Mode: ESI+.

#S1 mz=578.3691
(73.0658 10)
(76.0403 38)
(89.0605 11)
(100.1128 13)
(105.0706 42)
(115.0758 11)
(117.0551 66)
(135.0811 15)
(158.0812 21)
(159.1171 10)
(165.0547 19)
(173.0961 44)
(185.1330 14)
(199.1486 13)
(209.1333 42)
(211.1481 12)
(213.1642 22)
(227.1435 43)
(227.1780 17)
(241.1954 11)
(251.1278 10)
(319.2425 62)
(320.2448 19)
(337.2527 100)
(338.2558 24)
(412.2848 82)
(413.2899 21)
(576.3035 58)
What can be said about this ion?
Ion formula probably C32H52NO8+. It comes off at 12.5 min.
Peak assignments: 412.2848 C26H38NO3+; 337.2527 C24H33O+; 251.1278 C14H19O4+; 241.1954 C18H25+; 227.1435 C16H19O+; 213.1642 C16H21+; 211.1481 C16H19+; 209.1333 C16H17+; 199.1486 C15H19+; 185.1330 C14H17+; 173.0961 C12H13O+; 165.0547 C9H9O3+; 159.1171 C12H15+; 158.0812 C7H12NO3+; 135.0811 C9H11O+; 117.0551 C5H9O3+; 115.0758 C6H11O2+; 105.0706 C8H9+; 100.1128 C6H14N+; 76.0403 C2H6NO2+; 73.0658 C4H9O+

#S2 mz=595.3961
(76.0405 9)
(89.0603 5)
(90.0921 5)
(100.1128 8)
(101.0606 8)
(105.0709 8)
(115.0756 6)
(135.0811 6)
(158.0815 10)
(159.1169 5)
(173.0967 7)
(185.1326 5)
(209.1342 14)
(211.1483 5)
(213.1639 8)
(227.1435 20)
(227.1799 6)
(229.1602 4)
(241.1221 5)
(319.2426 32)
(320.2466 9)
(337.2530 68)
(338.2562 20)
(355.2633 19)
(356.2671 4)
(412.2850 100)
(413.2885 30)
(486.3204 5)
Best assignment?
Ion formula probably C32H55N2O8+. Likely class: Steroids and steroid derivatives. It comes off at 12.5 min.
Peak assignments: 412.2850 C23H40O6+•; 355.2633 C24H35O2+; 319.2426 C24H31+; 241.1221 C16H17O2+; 227.1799 C17H23+; 227.1435 C16H19O+; 213.1639 C16H21+; 211.1483 C16H19+; 209.1342 C16H17+; 185.1326 C14H17+; 173.0967 C12H13O+; 159.1169 C12H15+; 158.0815 C7H12NO3+; 135.0811 C9H11O+; 115.0756 C6H11O2+; 105.0709 C8H9+; 101.0606 C5H9O2+; 100.1128 C6H14N+; 90.0921 C4H12NO+; 76.0405 C2H6NO2+

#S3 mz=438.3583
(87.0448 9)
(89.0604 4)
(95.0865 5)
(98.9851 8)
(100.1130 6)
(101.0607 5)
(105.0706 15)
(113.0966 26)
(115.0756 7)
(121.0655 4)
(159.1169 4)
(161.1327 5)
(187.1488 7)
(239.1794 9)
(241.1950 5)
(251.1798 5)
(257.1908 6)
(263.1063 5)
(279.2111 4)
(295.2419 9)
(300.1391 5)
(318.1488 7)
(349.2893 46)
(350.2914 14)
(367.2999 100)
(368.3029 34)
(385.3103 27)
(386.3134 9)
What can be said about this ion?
Tentatively CCC(=O)CCC(C)C1CCC2C3C(O)CC4CC(O)CCC4(C)C3CC(O)C12C or a related isomer (C26H44O4, [M+NH4]+). Likely class: Steroids and steroid derivatives. It comes off at 12.6 min.
Chance of each structure for C26H44O4 [M+NH4]+: CCC(=O)CCC(C)C1CCC2C3C(O)CC4CC(O)CCC4(C)C3CC(O)C12C: 0.26; something else: 0.74
Peak assignments: 385.3103 C26H41O2+ loss of 2 H2O + NH3; 367.2999 C26H39O+ loss of H9NO3; 349.2893 C26H37+ loss of H11NO4; 239.1794 C18H23+; 187.1488 C14H19+; 161.1327 C12H17+; 159.1169 C12H15+; 121.0655 C8H9O+; 115.0756 C6H11O2+; 113.0966 C7H13O+; 105.0706 C8H9+; 101.0607 C5H9O2+; 95.0865 C7H11+; 87.0448 C4H7O2+

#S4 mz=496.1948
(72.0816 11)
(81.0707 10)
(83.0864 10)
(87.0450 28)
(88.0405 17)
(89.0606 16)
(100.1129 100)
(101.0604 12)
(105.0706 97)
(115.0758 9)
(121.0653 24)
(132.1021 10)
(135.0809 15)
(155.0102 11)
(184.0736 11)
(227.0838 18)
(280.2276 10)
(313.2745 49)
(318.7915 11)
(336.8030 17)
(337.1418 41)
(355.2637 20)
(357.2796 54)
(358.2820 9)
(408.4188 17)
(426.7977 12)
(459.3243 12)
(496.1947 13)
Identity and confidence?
Likely formula C25H31NO8 ([M+Na]+, ion C25H31NNaO8+). This ion alone may not settle the call. It comes off at 12.6 min.
Peak assignments: 496.1947 C25H31NNaO8+ precursor; 337.1418 C19H22NaO4+; 184.0736 C10H11NNaO+; 135.0809 C9H11O+; 132.1021 C6H14NO2+; 121.0653 C8H9O+; 115.0758 C6H11O2+; 105.0706 C8H9+; 101.0604 C5H9O2+; 100.1129 C6H14N+; 89.0606 C4H9O2+; 88.0405 C3H6NO2+; 87.0450 C4H7O2+; 83.0864 C6H11+; 81.0707 C6H9+; 72.0816 C4H10N+

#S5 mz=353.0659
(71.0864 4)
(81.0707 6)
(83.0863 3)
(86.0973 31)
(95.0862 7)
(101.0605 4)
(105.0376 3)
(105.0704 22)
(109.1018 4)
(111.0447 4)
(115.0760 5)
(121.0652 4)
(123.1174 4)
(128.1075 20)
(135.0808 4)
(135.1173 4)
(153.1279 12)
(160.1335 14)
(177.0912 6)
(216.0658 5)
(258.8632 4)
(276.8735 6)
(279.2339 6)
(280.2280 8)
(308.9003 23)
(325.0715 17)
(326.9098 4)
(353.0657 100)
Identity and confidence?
Neutral losses: CO to 325.0715. Low-mass fragments fit 135.1173 C10H15+, 135.0808 C9H11O+, 128.1075 C7H14NO+, 123.1174 C9H15+, 121.0652 C8H9O+, 115.0760 C6H11O2+, 111.0447 C6H7O2+, 109.1018 C8H13+, 105.0704 C8H9+, 101.0605 C5H9O2+, 95.0862 C7H11+, 86.0973 C5H12N+, 83.0863 C6H11+, 81.0707 C6H9+, 71.0864 C5H11+. It comes off at 12.6 min.

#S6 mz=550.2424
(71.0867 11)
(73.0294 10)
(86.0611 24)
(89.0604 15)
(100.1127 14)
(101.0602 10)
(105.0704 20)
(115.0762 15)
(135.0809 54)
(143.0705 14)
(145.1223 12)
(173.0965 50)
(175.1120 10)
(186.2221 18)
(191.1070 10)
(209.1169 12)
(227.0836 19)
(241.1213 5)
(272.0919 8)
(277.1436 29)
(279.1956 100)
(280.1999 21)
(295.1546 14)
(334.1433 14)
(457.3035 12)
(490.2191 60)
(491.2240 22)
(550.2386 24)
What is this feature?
Low-mass fragments fit 135.0809 C9H11O+, 115.0762 C6H11O2+, 105.0704 C8H9+, 101.0602 C5H9O2+, 100.1127 C6H14N+, 89.0604 C4H9O2+, 86.0611 C4H8NO+, 73.0294 C3H5O2+. It comes off at 12.6 min.

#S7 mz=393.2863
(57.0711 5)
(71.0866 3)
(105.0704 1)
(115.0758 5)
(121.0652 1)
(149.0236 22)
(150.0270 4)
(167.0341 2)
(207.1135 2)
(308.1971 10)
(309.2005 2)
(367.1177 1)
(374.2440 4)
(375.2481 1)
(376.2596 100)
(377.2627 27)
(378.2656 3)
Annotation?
Ion formula probably C21H37N4O3+. It comes off at 12.6 min.
Chance of each structure for C21H33N3O3 [M+NH4]+: CC(C)(C)C(=O)Nc1cc(NC(=O)C(C)(C)C)cc(NC(=O)C(C)(C)C)c1: 0.25; something else: 0.75
Peak assignments: 376.2596 C21H34N3O3+ loss of NH3; 308.1971 C16H26N3O3+ loss of C5H11N; 149.0236 C8H5O3+; 115.0758 C6H11O2+

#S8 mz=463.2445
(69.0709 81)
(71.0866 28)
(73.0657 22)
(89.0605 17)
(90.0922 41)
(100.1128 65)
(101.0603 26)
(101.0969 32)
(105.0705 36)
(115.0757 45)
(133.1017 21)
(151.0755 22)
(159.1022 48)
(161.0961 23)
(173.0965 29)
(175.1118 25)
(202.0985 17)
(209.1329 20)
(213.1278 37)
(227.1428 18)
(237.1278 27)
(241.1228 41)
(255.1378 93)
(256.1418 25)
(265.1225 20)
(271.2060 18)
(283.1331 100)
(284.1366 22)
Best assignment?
Ion formula probably C24H35N2O7+. It comes off at 12.6 min.
Peak assignments: 283.1331 C18H19O3+; 271.2060 C19H27O+; 255.1378 C17H19O2+; 241.1228 C16H17O2+; 237.1278 C17H17O+; 227.1428 C16H19O+; 213.1278 C15H17O+; 209.1329 C16H17+; 202.0985 C13H14O2+•; 175.1118 C12H15O+; 173.0965 C12H13O+; 161.0961 C11H13O+; 159.1022 C8H15O3+; 151.0755 C9H11O2+; 133.1017 C10H13+; 115.0757 C6H11O2+; 105.0705 C8H9+; 101.0969 C6H13O+; 101.0603 C5H9O2+; 100.1128 C6H14N+; 90.0922 C4H12NO+; 73.0657 C4H9O+; 71.0866 C5H11+; 69.0709 C5H9+

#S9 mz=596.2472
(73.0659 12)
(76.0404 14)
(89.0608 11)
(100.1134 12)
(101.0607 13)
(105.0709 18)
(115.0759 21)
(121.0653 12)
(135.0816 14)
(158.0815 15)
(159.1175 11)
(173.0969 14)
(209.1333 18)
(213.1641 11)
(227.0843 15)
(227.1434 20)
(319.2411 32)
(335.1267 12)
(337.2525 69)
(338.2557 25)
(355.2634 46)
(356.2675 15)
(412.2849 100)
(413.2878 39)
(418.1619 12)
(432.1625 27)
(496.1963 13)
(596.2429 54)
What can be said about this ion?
Low-mass fragments fit 159.1175 C12H15+, 135.0816 C9H11O+, 121.0653 C8H9O+, 115.0759 C6H11O2+, 105.0709 C8H9+, 101.0607 C5H9O2+, 89.0608 C4H9O2+. It comes off at 12.6 min.

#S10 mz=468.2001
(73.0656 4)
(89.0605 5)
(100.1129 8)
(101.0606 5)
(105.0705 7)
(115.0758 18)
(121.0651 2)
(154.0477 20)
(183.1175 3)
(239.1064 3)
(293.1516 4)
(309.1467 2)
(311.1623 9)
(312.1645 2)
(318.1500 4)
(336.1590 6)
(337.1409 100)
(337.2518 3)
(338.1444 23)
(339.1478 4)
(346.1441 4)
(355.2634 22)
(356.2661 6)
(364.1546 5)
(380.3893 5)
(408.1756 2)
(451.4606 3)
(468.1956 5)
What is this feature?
Likely formula C24H31NO7 ([M+Na]+, ion C24H31NNaO7+). It comes off at 12.6 min.
Peak assignments: 468.1956 C24H31NNaO7+ precursor; 337.1409 C19H22NaO4+; 336.1590 C19H23NNaO3+; 311.1623 C18H24NaO3+; 154.0477 C5H9NNaO3+; 115.0758 C6H11O2+; 105.0705 C8H9+; 101.0606 C5H9O2+; 100.1129 C6H14N+

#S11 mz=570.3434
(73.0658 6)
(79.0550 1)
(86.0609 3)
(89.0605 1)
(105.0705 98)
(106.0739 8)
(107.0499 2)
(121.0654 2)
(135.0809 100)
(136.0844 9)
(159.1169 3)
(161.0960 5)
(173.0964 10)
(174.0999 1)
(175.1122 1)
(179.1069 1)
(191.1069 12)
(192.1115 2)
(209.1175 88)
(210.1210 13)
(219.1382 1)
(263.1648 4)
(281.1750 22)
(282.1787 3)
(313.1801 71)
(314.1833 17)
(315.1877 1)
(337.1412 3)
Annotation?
Low-mass fragments fit 135.0809 C9H11O+, 105.0705 C8H9+, 73.0658 C4H9O+. It comes off at 12.6 min.

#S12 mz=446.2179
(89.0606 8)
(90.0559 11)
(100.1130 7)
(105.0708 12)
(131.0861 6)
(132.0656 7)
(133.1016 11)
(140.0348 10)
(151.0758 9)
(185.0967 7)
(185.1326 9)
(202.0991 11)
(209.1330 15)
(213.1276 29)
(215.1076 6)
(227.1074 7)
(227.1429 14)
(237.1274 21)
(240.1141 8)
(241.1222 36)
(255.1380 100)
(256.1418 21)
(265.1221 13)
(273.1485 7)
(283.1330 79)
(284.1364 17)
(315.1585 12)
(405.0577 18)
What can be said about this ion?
Likely formula C24H31NO7 ([M+H]+, ion C24H32NO7+). It comes off at 12.6 min.
Peak assignments: 315.1585 C19H23O4+; 283.1330 C18H19O3+; 273.1485 C17H21O3+; 265.1221 C18H17O2+; 255.1380 C17H19O2+; 241.1222 C16H17O2+; 237.1274 C17H17O+; 227.1429 C16H19O+; 227.1074 C15H15O2+; 215.1076 C14H15O2+; 213.1276 C15H17O+; 209.1330 C16H17+; 202.0991 C13H14O2+•; 185.1326 C14H17+; 185.0967 C13H13O+; 151.0758 C9H11O2+; 140.0348 C6H6NO3+; 133.1016 C10H13+; 132.0656 C5H10NO3+; 131.0861 C10H11+; 105.0708 C8H9+; 100.1130 C6H14N+; 90.0559 C3H8NO2+

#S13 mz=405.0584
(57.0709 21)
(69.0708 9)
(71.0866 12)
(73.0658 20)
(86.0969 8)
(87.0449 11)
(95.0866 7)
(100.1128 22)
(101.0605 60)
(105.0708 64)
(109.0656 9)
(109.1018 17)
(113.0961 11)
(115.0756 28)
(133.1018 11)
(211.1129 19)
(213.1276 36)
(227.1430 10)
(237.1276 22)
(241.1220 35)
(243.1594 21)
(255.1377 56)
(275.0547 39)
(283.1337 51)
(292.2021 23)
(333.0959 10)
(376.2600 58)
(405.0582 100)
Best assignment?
Low-mass fragments fit 133.1018 C10H13+, 115.0756 C6H11O2+, 109.1018 C8H13+, 109.0656 C7H9O+, 105.0708 C8H9+, 101.0605 C5H9O2+, 100.1128 C6H14N+, 95.0866 C7H11+, 87.0449 C4H7O2+, 86.0969 C5H12N+, 73.0658 C4H9O+, 69.0708 C5H9+. It comes off at 12.6 min.

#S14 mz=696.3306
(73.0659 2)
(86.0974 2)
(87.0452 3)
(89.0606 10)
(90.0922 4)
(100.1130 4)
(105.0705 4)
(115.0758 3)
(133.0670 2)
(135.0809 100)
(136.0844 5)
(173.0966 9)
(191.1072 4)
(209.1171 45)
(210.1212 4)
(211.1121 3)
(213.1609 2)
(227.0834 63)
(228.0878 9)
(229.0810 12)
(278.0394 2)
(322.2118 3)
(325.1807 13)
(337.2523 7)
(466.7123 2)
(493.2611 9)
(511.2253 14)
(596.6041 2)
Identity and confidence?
Likely formula C39H47ClO8 ([M+NH4]+, ion C39H51ClNO8+). Likely class: Benzene and substituted derivatives. It comes off at 12.6 min.
Chance of each structure for C39H47ClO8 [M+NH4]+: CC(C)(c1ccc(OCC(O)CO)cc1)c1ccc(OCC(O)COc2ccc(C(C)(C)c3ccc(OCC(O)CCl)cc3)cc2)cc1 (in silico): 0.21; something else: 0.79
Peak assignments: 511.2253 C30H36ClO5+; 493.2611 C30H37O6+; 325.1807 C21H25O3+; 227.0834 C12H16ClO2+; 209.1171 C12H17O3+; 173.0966 C12H13O+; 135.0809 C9H11O+; 105.0705 C8H9+

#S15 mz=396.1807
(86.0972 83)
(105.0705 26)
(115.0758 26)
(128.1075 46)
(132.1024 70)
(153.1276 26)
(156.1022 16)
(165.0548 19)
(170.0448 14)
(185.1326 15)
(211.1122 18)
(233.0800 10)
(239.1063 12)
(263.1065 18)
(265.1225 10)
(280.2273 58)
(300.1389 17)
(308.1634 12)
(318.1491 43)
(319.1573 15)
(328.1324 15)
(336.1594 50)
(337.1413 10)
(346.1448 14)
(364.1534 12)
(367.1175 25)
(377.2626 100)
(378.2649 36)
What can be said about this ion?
Ion formula probably C23H26NO5+. This scan alone may not settle the call. It comes off at 12.6 min.
Peak assignments: 346.1448 C22H20NO3+ loss of CH6O2; 336.1594 C21H22NO3+ loss of C2H4O2; 328.1324 C19H20O5+•; 319.1573 C21H21NO2+•; 318.1491 C21H20NO2+ loss of C2H6O3; 300.1389 C21H18NO+ loss of C2H8O4; 265.1225 C18H17O2+; 263.1065 C18H15O2+; 239.1063 C16H15O2+; 211.1122 C15H15O+; 185.1326 C14H17+; 170.0448 C7H8NO4+; 165.0548 C9H9O3+; 156.1022 C8H14NO2+; 153.1276 C10H17O+; 132.1024 C6H14NO2+; 128.1075 C7H14NO+; 115.0758 C6H11O2+; 105.0705 C8H9+; 86.0972 C5H12N+

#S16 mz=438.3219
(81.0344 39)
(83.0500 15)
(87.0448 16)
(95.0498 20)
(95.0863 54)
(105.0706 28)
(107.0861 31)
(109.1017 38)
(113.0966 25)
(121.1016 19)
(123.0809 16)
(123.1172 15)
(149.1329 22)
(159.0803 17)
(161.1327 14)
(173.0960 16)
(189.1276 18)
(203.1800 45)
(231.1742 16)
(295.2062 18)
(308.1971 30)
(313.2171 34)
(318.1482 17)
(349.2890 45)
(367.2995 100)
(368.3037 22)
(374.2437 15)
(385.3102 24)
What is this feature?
Likely formula C25H40O5 ([M+NH4]+, ion C25H44NO5+). It comes off at 12.6 min.
Peak assignments: 231.1742 C16H23O+; 203.1800 C15H23+; 189.1276 C13H17O+; 173.0960 C12H13O+; 161.1327 C12H17+; 159.0803 C11H11O+; 149.1329 C11H17+; 123.1172 C9H15+; 123.0809 C8H11O+; 121.1016 C9H13+; 113.0966 C7H13O+; 109.1017 C8H13+; 107.0861 C8H11+; 105.0706 C8H9+; 95.0863 C7H11+; 95.0498 C6H7O+; 87.0448 C4H7O2+; 83.0500 C5H7O+; 81.0344 C5H5O+

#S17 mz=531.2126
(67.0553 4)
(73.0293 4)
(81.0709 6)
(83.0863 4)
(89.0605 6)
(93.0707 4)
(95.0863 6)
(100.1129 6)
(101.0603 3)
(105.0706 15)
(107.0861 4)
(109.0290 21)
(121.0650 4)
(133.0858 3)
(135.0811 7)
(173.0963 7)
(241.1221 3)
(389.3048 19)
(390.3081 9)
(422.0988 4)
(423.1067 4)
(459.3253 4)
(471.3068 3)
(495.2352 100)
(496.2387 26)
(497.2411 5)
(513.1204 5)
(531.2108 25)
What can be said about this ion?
Low-mass fragments fit 135.0811 C9H11O+, 109.0290 C6H5O2+, 105.0706 C8H9+, 100.1129 C6H14N+, 95.0863 C7H11+, 89.0605 C4H9O2+, 81.0709 C6H9+. It comes off at 12.7 min.

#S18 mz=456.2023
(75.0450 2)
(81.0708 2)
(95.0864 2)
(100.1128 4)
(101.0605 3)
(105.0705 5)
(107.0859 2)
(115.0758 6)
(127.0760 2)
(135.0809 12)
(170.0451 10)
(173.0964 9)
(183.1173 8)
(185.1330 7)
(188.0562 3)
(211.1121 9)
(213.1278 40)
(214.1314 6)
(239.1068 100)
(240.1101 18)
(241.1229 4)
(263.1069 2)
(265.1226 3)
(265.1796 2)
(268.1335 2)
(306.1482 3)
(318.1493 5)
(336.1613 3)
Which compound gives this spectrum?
Ion formula probably C25H30NO7+. It comes off at 12.7 min.
Peak assignments: 318.1493 C21H20NO2+; 239.1068 C16H15O2+; 213.1278 C15H17O+; 211.1121 C15H15O+; 185.1330 C14H17+; 183.1173 C14H15+; 173.0964 C12H13O+; 170.0451 C7H8NO4+; 135.0809 C9H11O+; 115.0758 C6H11O2+; 105.0705 C8H9+

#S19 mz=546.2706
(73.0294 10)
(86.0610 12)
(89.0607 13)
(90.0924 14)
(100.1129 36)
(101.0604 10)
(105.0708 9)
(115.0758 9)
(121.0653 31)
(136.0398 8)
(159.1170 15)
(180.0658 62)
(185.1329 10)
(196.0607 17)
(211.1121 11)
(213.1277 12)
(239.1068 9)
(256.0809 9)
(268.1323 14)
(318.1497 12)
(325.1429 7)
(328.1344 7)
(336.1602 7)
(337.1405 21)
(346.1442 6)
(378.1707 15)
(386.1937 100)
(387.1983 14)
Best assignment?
Likely formula C29H39NO9 ([M+H]+, ion C29H40NO9+). This scan alone may not settle the call. It comes off at 12.7 min.
Peak assignments: 386.1937 C19H30O8+•; 336.1602 C21H22NO3+; 325.1429 C20H21O4+; 268.1323 C14H20O5+•; 239.1068 C16H15O2+; 213.1277 C15H17O+; 211.1121 C15H15O+; 196.0607 C9H10NO4+; 185.1329 C14H17+; 180.0658 C9H10NO3+; 159.1170 C12H15+; 136.0398 C7H6NO2+; 121.0653 C8H9O+; 115.0758 C6H11O2+; 105.0708 C8H9+; 101.0604 C5H9O2+; 100.1129 C6H14N+; 90.0924 C4H12NO+; 89.0607 C4H9O2+; 86.0610 C4H8NO+; 73.0294 C3H5O2+

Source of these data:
Source: Fusarium fujikuroi
MS platform: Q Exactive
Material: culture extract
Medium: low-nitrogen ICI medium (6 mM NH4NO3)
Treatment: unconditioned medium control
Project: Fusarium
MassIVE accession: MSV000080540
